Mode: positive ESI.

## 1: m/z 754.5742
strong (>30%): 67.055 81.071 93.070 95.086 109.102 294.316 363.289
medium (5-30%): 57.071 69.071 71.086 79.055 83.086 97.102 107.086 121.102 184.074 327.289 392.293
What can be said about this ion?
Composition C43H81NO7P+; not identified further. Observed at 19.7 min.
Peak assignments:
- 57.071 = C4H9+
- 67.055 = C5H7+
- 69.071 = C5H9+
- 71.086 = C5H11+
- 79.055 = C6H7+
- 81.071 = C6H9+
- 83.086 = C6H11+
- 93.070 = C7H9+
- 95.086 = C7H11+
- 97.102 = C7H13+
- 107.086 = C8H11+
- 109.102 = C8H13+
- 121.102 = C9H13+
- 184.074 = C5H15NO4P+
- 294.316 = C20H40N+
- 392.293 = C24H40O4+•

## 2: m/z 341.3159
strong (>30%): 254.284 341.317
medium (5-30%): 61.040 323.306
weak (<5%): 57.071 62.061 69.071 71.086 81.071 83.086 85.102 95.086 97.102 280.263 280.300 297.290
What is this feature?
C20H41N2O2+; most likely C20H40N2O2 as [M+H]+. No structure assigned. Observed at 19.8 min.

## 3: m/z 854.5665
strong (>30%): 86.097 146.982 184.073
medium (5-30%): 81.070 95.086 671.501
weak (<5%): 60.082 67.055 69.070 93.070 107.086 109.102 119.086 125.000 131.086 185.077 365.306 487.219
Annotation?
Best ion formula, uncertain: C48H82NNaO8P+. This spectrum alone may not be enough to confirm it. Observed at 19.9 min.
Peak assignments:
- 81.070 = C6H9+
- 86.097 = C5H12N+
- 93.070 = C7H9+
- 95.086 = C7H11+
- 109.102 = C8H13+
- 146.982 = C2H5NaO4P+
- 671.501 = C36H73NaO7P+

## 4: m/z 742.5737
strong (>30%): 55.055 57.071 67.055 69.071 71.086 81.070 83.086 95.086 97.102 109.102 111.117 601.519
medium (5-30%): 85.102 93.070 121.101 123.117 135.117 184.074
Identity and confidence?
Best ion formula, uncertain: C42H81NO7P+. Observed at 20.0 min.
Peak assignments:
- 55.055 = C4H7+
- 57.071 = C4H9+
- 67.055 = C5H7+
- 69.071 = C5H9+
- 71.086 = C5H11+
- 81.070 = C6H9+
- 83.086 = C6H11+
- 85.102 = C6H13+
- 93.070 = C7H9+
- 95.086 = C7H11+
- 97.102 = C7H13+
- 109.102 = C8H13+
- 111.117 = C8H15+
- 121.101 = C9H13+
- 123.117 = C9H15+
- 135.117 = C10H15+
- 184.074 = C5H15NO4P+

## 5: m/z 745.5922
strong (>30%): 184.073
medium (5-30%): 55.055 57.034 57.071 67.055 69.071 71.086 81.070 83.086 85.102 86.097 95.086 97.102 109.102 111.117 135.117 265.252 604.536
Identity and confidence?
Best ion formula, uncertain: C42H83NO7P+. Observed at 20.0 min.

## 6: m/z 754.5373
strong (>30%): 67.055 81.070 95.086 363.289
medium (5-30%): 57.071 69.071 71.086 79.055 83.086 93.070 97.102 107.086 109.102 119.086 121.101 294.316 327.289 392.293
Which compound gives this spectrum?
Composition C42H77NO8P+; not identified further. Observed at 20.0 min.
Peak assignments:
- 57.071 = C4H9+
- 67.055 = C5H7+
- 69.071 = C5H9+
- 71.086 = C5H11+
- 79.055 = C6H7+
- 81.070 = C6H9+
- 83.086 = C6H11+
- 93.070 = C7H9+
- 95.086 = C7H11+
- 97.102 = C7H13+
- 107.086 = C8H11+
- 109.102 = C8H13+
- 119.086 = C9H11+
- 121.101 = C9H13+
- 392.293 = C20H43NO4P+

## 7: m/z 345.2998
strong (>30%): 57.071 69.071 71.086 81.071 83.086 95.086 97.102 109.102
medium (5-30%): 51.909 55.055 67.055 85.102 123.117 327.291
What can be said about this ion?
Precursor loses H2O to 327.291. By mass alone: 123.117 C9H15+, 109.102 C8H13+, 97.102 C7H13+, 95.086 C7H11+, 85.102 C6H13+, 83.086 C6H11+, 81.071 C6H9+, 69.071 C5H9+, 67.055 C5H7+. Observed at 20.2 min.

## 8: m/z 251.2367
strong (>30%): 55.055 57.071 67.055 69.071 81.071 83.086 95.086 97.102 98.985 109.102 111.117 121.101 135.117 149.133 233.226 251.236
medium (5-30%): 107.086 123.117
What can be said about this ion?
Precursor loses H2O to 233.226. By mass alone: 149.133 C11H17+, 135.117 C10H15+, 123.117 C9H15+, 121.101 C9H13+, 111.117 C8H15+, 109.102 C8H13+, 107.086 C8H11+, 97.102 C7H13+, 95.086 C7H11+, 83.086 C6H11+, 81.071 C6H9+, 69.071 C5H9+, 67.055 C5H7+. Observed at 20.2 min.

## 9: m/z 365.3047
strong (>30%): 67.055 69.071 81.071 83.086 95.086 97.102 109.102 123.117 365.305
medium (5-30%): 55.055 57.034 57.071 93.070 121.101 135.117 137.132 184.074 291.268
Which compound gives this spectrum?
Best ion formula, uncertain: C23H41O3+. Observed at 20.2 min.
Peak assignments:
- 55.055 = C4H7+
- 57.034 = C3H5O+
- 57.071 = C4H9+
- 67.055 = C5H7+
- 69.071 = C5H9+
- 81.071 = C6H9+
- 83.086 = C6H11+
- 93.070 = C7H9+
- 95.086 = C7H11+
- 97.102 = C7H13+
- 109.102 = C8H13+
- 121.101 = C9H13+
- 123.117 = C9H15+
- 135.117 = C10H15+
- 137.132 = C10H17+
- 365.305 = precursor

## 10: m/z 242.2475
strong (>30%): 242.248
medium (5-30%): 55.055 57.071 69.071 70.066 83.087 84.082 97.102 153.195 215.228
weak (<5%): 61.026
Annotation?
C15H32NO+; most likely C15H31NO as [M+H]+. No structure assigned. Observed at 20.3 min.
Peak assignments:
- 55.055 = C4H7+
- 57.071 = C4H9+
- 69.071 = C5H9+
- 70.066 = C4H8N+
- 83.087 = C6H11+
- 84.082 = C5H10N+
- 97.102 = C7H13+
- 242.248 = precursor

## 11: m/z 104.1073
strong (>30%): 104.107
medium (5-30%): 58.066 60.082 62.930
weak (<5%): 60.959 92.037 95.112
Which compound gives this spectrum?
[M]+ of C5H14NO, probably Choline, C[N+](C)(C)CCO. This scan alone may not settle the call. Observed at 20.3 min.
Peak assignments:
- 58.066 = C3H8N+ dimethyliminium
- 60.082 = C3H10N+ protonated trimethylamine
- 104.107 = precursor
Ranked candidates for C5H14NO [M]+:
- 84% Choline, C[N+](C)(C)CCO
- 16% other

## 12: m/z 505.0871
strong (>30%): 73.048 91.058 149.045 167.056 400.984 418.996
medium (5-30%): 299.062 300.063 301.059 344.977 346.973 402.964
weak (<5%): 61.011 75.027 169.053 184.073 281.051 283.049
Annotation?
Reads as siloxane background ion. Observed at 20.4 min.

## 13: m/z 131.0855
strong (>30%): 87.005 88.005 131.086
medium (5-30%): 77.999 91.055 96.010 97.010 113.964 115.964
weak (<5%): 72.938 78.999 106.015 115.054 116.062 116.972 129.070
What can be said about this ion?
Best ion formula, uncertain: C10H11+. Some main peaks are unassigned, so the spectrum may be mixed. Observed at 20.4 min.

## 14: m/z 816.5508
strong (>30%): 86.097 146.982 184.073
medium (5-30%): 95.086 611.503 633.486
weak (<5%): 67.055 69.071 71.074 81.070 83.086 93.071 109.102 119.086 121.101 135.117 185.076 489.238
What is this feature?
C45H80NNaO8P+; most likely C45H80NO8P as [M+Na]+. No structure assigned. Likely class: Glycerophospholipids. Observed at 20.4 min.
Peak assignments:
- 81.070 = C6H9+
- 86.097 = C5H12N+
- 95.086 = C7H11+
- 146.982 = C2H5NaO4P+

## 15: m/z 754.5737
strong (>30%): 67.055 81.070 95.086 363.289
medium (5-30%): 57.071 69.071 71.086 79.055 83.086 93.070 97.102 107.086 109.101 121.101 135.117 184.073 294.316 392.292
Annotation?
Composition C43H81NO7P+; not identified further. Likely class: Glycerophospholipids. Observed at 20.5 min.
Peak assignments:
- 57.071 = C4H9+
- 67.055 = C5H7+
- 69.071 = C5H9+
- 71.086 = C5H11+
- 79.055 = C6H7+
- 81.070 = C6H9+
- 83.086 = C6H11+
- 93.070 = C7H9+
- 95.086 = C7H11+
- 97.102 = C7H13+
- 107.086 = C8H11+
- 109.101 = C8H13+
- 121.101 = C9H13+
- 135.117 = C10H15+
- 184.073 = C5H15NO4P+

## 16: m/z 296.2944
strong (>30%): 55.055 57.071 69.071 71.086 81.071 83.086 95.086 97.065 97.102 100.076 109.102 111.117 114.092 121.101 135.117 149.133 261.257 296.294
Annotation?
Precursor loses H2O + NH3 to 261.257. By mass alone: 114.092 C6H12NO+, 111.117 C8H15+, 109.102 C8H13+, 100.076 C5H10NO+, 97.102 C7H13+, 97.065 C6H9O+, 95.086 C7H11+, 83.086 C6H11+, 81.071 C6H9+, 71.086 C5H11+, 69.071 C5H9+, 55.055 C4H7+. Observed at 20.5 min.

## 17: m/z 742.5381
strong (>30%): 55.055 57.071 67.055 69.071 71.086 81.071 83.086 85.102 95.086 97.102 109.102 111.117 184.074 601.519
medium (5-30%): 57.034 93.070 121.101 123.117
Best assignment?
Best ion formula, uncertain: C41H77NO8P+. Observed at 20.6 min.
Peak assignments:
- 55.055 = C4H7+
- 57.034 = C3H5O+
- 57.071 = C4H9+
- 67.055 = C5H7+
- 69.071 = C5H9+
- 71.086 = C5H11+
- 81.071 = C6H9+
- 83.086 = C6H11+
- 85.102 = C6H13+
- 93.070 = C7H9+
- 95.086 = C7H11+
- 97.102 = C7H13+
- 109.102 = C8H13+
- 111.117 = C8H15+
- 121.101 = C9H13+
- 123.117 = C9H15+
- 184.074 = C5H15NO4P+

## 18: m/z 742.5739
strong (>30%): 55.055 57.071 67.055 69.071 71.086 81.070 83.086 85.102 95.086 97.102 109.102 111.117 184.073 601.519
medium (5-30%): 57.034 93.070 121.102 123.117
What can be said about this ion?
Best ion formula, uncertain: C42H81NO7P+. Observed at 20.6 min.
Peak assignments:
- 55.055 = C4H7+
- 57.034 = C3H5O+
- 57.071 = C4H9+
- 67.055 = C5H7+
- 69.071 = C5H9+
- 71.086 = C5H11+
- 81.070 = C6H9+
- 83.086 = C6H11+
- 85.102 = C6H13+
- 93.070 = C7H9+
- 95.086 = C7H11+
- 97.102 = C7H13+
- 109.102 = C8H13+
- 111.117 = C8H15+
- 121.102 = C9H13+
- 123.117 = C9H15+
- 184.073 = C5H15NO4P+

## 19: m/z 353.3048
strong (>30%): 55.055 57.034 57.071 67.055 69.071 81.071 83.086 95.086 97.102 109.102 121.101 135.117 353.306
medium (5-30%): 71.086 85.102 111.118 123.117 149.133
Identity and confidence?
Likely the lipid MG 19:1 (C22H42O4, [M+H-H2O]+). Observed at 20.7 min.
Peak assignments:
- 55.055 = C4H7+
- 57.034 = C3H5O+
- 57.071 = C4H9+
- 67.055 = C5H7+
- 69.071 = C5H9+
- 71.086 = C5H11+
- 81.071 = C6H9+
- 83.086 = C6H11+
- 85.102 = C6H13+
- 95.086 = C7H11+
- 97.102 = C7H13+
- 109.102 = C8H13+
- 111.118 = C8H15+
- 121.101 = C9H13+
- 123.117 = C9H15+
- 135.117 = C10H15+
- 149.133 = C11H17+
- 353.306 = precursor

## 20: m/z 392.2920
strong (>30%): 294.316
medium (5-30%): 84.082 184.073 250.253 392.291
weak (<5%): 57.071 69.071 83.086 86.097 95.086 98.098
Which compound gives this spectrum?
Best ion formula, uncertain: C20H43NO4P+. Possibly formed in the source. Observed at 20.9 min.
Peak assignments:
- 84.082 = C5H10N+
- 184.073 = C5H15NO4P+
- 294.316 = C20H40N+ (loss of H3PO4)
- 392.291 = precursor

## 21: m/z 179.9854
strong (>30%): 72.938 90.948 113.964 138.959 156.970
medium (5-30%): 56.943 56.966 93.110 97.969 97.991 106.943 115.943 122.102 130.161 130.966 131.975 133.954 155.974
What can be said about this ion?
Probably not a sample metabolite as such: iron adduct ion, FeC5H6N3O+. Observed at 21.0 min.

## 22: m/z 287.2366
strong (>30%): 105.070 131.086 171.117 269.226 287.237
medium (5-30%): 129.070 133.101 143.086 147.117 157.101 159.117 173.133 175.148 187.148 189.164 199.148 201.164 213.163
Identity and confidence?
C20H31O+; most likely C20H32O2 as [M+H-H2O]+. No structure assigned. Observed at 21.1 min.
Peak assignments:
- 105.070 = C8H9+
- 129.070 = C10H9+
- 131.086 = C10H11+
- 133.101 = C10H13+
- 143.086 = C11H11+
- 147.117 = C11H15+
- 157.101 = C12H13+
- 159.117 = C12H15+
- 171.117 = C13H15+
- 173.133 = C13H17+
- 175.148 = C13H19+
- 187.148 = C14H19+
- 189.164 = C14H21+ (loss of C6H10O)
- 199.148 = C15H19+ (loss of C5H12O)
- 201.164 = C15H21+ (loss of C5H10O)
- 287.237 = precursor

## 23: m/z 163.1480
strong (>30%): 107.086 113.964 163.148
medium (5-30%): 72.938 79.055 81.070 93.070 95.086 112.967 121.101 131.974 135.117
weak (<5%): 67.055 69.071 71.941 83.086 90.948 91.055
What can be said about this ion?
Composition C12H19+; not identified further. Observed at 21.1 min.
Peak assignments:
- 67.055 = C5H7+ (loss of C7H12)
- 69.071 = C5H9+ (loss of C7H10)
- 79.055 = C6H7+ (loss of C6H12)
- 81.070 = C6H9+ (loss of C6H10)
- 83.086 = C6H11+ (loss of C6H8)
- 91.055 = C7H7+ (loss of C5H12)
- 93.070 = C7H9+ (loss of C5H10)
- 95.086 = C7H11+ (loss of C5H8)
- 107.086 = C8H11+ (loss of C4H8)
- 121.101 = C9H13+ (loss of C3H6)
- 135.117 = C10H15+ (loss of C2H4)
- 163.148 = precursor

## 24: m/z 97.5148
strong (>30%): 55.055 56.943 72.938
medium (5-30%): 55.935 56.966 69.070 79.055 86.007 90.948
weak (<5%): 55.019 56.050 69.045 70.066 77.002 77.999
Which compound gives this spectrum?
Unassigned. Observed at 21.2 min.

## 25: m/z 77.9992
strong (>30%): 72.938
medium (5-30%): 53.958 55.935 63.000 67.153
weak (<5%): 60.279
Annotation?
Reads as inorganic or metal-containing ion. Observed at 21.3 min.

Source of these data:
Species: Caenorhabditis elegans
Instrument: Q Exactive HF
Preparation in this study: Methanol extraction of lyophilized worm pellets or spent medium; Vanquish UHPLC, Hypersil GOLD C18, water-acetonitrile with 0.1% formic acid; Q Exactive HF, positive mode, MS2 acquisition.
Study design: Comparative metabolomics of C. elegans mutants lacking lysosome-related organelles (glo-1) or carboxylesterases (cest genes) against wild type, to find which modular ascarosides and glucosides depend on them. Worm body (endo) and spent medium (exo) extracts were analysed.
Genotype: glo-1 null mutant
Material: worm body (endo-metabolome)
Method: MS2 acquisition: top5
Data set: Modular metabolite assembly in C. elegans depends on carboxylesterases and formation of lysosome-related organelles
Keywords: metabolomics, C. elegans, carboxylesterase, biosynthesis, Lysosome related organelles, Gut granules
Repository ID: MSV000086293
